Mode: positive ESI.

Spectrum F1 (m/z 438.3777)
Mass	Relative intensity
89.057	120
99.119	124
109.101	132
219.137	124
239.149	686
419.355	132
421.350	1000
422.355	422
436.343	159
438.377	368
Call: Composition C23H52NO6+; not identified further. A better scan would help confirm this. Elutes at 6.9 min.

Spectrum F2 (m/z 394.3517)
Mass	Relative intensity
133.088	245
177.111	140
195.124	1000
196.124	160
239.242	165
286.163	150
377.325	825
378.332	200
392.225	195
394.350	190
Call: Best ion formula, uncertain: C21H48NO5+. Likely class: Organooxygen compounds. Elutes at 6.9 min.
Assigned peaks: 195.124: C8H19O5+ (C13H29N lost) | 377.325: C21H45O5+ (NH3 lost) | 394.350: C21H48NO5+ (precursor)
Possible structures for C21H44O5 [M+NH4]+ (probability): 2-[2-[2-(2-tridecoxyethoxy)ethoxy]ethoxy]ethanol, CCCCCCCCCCCCCOCCOCCOCCOCCO 11% | other 89%

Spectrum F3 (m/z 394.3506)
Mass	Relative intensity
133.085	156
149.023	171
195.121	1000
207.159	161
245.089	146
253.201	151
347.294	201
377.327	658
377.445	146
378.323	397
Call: Composition C21H48NO5+; not identified further. Likely class: Organooxygen compounds. A better scan would help confirm this. Elutes at 6.9 min.
Assigned peaks: 195.121: C8H19O5+ (C13H29N lost) | 207.159: C10H23O4+ (C11H25NO lost) | 377.327: C21H45O5+ (NH3 lost) | 378.323: C20H44NO5+ (CH4 lost)

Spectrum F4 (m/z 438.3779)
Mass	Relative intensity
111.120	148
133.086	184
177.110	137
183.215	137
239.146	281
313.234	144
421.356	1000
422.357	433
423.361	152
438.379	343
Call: Composition C23H52NO6+; not identified further. A better scan would help confirm this. Elutes at 7.0 min.

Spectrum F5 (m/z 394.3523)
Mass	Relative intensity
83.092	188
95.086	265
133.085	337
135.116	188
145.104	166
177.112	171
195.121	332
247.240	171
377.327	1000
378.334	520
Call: Composition C21H48NO5+; not identified further. A better scan would help confirm this. Elutes at 7.0 min.

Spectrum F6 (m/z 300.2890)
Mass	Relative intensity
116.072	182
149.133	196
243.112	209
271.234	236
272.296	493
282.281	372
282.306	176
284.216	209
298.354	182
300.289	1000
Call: Best ion formula, uncertain: C18H38NO2+. Elutes at 7.0 min.

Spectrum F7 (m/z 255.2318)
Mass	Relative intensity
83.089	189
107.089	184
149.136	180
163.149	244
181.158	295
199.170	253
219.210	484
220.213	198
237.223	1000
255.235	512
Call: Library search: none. No confident formula. Mass differences fit H2O to 237.223, 2 H2O to 219.210, C4H8 to 199.170. Elutes at 7.1 min.

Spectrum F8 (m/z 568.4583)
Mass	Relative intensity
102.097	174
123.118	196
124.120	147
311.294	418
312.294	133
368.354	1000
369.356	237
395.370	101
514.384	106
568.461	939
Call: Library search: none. No confident formula. Fragments with one fitting formula: 123.118 C9H15+. Elutes at 7.1 min.

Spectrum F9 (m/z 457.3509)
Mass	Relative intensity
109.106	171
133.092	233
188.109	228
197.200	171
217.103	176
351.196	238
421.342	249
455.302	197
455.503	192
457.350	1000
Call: Best ion formula, uncertain: C24H50NaO6+. This ion alone may not settle the call. Much of the strong signal is not assigned to this ion. Elutes at 7.1 min.

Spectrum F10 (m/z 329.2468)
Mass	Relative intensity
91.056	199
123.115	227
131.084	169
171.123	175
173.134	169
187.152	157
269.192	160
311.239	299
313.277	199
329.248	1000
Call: Best ion formula, uncertain: C22H33O2+. Elutes at 7.2 min.

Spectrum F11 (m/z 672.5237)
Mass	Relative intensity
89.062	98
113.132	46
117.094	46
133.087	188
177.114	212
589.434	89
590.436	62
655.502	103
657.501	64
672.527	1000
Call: Likely formula C34H70O11 ([M+NH4]+, ion C34H74NO11+). Elutes at 7.2 min.
Assigned peaks: 89.062: C4H9O2+ | 113.132: C8H17+ | 133.087: C6H13O3+ | 177.114: C8H17O4+ | 655.502: C34H71O11+ (NH3 lost) | 672.527: C34H74NO11+ (precursor)
Possible structures for C34H70O11 [M+NH4]+ (probability): CCCCCCCCCCCCCCOCCOCCOCCOCCOCCOCCOCCOCCOCCOCCO 29% | CCCCCCCCOCCOCCOCCOCCOCCOCCOCCOCCOCCOCCOCCCCCC 3% | other 68%

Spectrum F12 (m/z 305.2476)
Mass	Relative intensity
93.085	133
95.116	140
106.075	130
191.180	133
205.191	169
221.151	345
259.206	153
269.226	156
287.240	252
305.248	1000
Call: Best ion formula, uncertain: C20H33O2+. Elutes at 7.2 min.

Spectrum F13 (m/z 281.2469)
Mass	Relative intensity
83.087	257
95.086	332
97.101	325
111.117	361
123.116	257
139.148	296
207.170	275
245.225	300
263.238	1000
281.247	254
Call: Likely the lipid FA 18:2 (C18H32O2, [M+H]+). Elutes at 7.3 min.
Assigned peaks: 83.087: C6H11+ (C12H22O2 lost) | 95.086: C7H11+ (C11H22O2 lost) | 97.101: C7H13+ (C11H20O2 lost) | 111.117: C8H15+ (C10H18O2 lost) | 123.116: C9H15+ (C9H18O2 lost) | 139.148: C10H19+ (C8H14O2 lost) | 245.225: C18H29+ (2 H2O lost) | 263.238: C18H31O+ (H2O lost) | 281.247: C18H33O2+ (precursor)

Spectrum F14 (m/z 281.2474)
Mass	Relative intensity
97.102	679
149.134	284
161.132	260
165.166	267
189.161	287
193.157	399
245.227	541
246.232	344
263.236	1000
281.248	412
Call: Likely the lipid FA 18:2 (C18H32O2, [M+H]+). Elutes at 7.3 min.
Assigned peaks: 97.102: C7H13+ (C11H20O2 lost) | 149.134: C11H17+ (C7H16O2 lost) | 193.157: C13H21O+ (C5H12O lost) | 245.227: C18H29+ (2 H2O lost) | 263.236: C18H31O+ (H2O lost) | 281.248: C18H33O2+ (precursor)

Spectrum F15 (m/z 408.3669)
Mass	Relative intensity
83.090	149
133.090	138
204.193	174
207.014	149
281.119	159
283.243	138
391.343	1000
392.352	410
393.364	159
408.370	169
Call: Composition C22H50NO5+; not identified further. A better scan would help confirm this. Elutes at 7.4 min.

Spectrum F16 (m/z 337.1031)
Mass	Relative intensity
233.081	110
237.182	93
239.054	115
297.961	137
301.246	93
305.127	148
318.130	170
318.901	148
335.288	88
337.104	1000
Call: Composition C18H18NaO5+; not identified further. This ion alone may not settle the call. Elutes at 7.4 min.

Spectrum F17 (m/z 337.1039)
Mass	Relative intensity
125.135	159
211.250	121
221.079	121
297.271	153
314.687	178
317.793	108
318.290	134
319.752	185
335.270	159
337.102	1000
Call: Best ion formula, uncertain: C18H18NaO5+. This ion alone may not settle the call. Much of the strong signal is not assigned to this ion. Elutes at 7.6 min.

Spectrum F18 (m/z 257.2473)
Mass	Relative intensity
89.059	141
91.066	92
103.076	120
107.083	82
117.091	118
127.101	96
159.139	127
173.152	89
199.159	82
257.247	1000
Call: Composition C16H33O2+; not identified further. May be an in-source fragment. Elutes at 7.6 min.

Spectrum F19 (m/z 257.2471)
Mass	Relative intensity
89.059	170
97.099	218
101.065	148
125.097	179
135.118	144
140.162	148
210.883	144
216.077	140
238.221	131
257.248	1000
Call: Best ion formula, uncertain: C16H33O2+. A better scan would help confirm this. Elutes at 7.6 min.

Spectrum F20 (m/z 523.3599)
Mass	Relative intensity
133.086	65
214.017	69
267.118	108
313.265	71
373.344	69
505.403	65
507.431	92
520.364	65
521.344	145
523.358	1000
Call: Best ion formula, uncertain: C28H52NaO7+. This ion alone may not settle the call. Elutes at 7.8 min.

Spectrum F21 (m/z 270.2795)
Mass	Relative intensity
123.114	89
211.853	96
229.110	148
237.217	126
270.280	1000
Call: Best ion formula, uncertain: C17H36NO+. Elutes at 8.1 min.

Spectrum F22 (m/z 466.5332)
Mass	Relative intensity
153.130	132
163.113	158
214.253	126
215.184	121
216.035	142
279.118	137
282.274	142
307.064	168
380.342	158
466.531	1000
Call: Best ion formula, uncertain: C32H68N+. A better scan would help confirm this. Elutes at 8.2 min.

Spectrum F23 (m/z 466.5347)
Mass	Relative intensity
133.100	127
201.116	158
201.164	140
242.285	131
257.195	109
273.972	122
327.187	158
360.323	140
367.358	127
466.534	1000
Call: Best ion formula, uncertain: C32H68N+. A better scan would help confirm this. Elutes at 8.3 min.

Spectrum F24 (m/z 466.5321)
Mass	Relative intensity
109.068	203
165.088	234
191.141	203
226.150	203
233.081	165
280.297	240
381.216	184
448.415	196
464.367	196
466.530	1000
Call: Best ion formula, uncertain: C32H68N+. A better scan would help confirm this. Much of the strong signal is not assigned to this ion. Elutes at 8.3 min.

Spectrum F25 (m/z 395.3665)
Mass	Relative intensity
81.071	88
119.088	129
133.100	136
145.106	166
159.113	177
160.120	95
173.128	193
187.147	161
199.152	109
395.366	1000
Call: Best ion formula, uncertain: C29H47+. Elutes at 8.4 min.

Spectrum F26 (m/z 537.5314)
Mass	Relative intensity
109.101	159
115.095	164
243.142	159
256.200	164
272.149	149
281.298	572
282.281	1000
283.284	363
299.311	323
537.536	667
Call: [M+H]+ of C34H68N2O2; a weak lead is N-[2-(hexadecanoylamino)ethyl]hexadecanamide, CCCCCCCCCCCCCCCC(=O)NCCNC(=O)CCCCCCCCCCCCCCC or something close to it. A better scan would help confirm this. Elutes at 8.9 min.
Assigned peaks: 109.101: C8H13+ | 281.298: C18H37N2+ | 282.281: C18H36NO+ | 537.536: C34H69N2O2+ (precursor)
Possible structures for C34H68N2O2 [M+H]+ (probability): N-[2-(hexadecanoylamino)ethyl]hexadecanamide, CCCCCCCCCCCCCCCC(=O)NCCNC(=O)CCCCCCCCCCCCCCC 58% | other 42%

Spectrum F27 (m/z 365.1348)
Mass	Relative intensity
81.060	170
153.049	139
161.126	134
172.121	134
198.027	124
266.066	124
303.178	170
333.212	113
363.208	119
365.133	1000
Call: Best ion formula, uncertain: C20H22NaO5+. This ion alone may not settle the call. Elutes at 9.2 min.

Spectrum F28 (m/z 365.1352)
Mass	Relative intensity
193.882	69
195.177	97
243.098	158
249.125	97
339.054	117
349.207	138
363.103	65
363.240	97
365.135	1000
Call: Best ion formula, uncertain: C20H22NaO5+. This ion alone may not settle the call. Elutes at 9.2 min.

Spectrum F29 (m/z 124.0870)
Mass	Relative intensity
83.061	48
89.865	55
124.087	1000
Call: Composition C6H10N3+; not identified further. A better scan would help confirm this. Elutes at 9.5 min.

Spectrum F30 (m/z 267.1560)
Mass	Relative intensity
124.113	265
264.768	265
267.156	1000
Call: Best ion formula, uncertain: C15H23O4+. A better scan would help confirm this. Elutes at 9.5 min.

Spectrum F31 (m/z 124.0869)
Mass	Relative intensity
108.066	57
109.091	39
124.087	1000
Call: Best ion formula, uncertain: C6H10N3+. A better scan would help confirm this. Elutes at 9.6 min.

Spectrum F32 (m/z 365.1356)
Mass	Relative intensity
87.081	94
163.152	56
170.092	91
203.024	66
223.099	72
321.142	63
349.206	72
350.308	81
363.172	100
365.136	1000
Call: Best ion formula, uncertain: C20H22NaO5+. This ion alone may not settle the call. Elutes at 9.6 min.

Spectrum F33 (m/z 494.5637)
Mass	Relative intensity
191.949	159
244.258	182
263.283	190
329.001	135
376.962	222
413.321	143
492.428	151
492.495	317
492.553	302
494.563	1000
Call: Best ion formula, uncertain: C34H72N+. A better scan would help confirm this. Much of the strong signal is not assigned to this ion. Elutes at 9.7 min.

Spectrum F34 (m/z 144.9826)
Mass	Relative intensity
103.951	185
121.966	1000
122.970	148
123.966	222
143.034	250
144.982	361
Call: Best ion formula, uncertain: C5H2N2NaS+. A better scan would help confirm this. Much of the strong signal is not assigned to this ion. Elutes at 9.9 min.

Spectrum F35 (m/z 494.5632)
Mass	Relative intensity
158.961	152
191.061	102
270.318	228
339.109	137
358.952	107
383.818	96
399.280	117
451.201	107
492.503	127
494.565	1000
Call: Best ion formula, uncertain: C34H72N+. A better scan would help confirm this. Elutes at 9.9 min.

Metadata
Organism listed for the study: Homo sapiens
Instrument: maXis
Study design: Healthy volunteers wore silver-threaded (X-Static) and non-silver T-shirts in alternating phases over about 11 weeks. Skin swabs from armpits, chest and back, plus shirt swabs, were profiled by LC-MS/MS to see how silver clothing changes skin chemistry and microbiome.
Material: shirt swab
Time: Week 11
Method: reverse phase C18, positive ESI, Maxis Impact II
Dataset: Lululemon clothes study
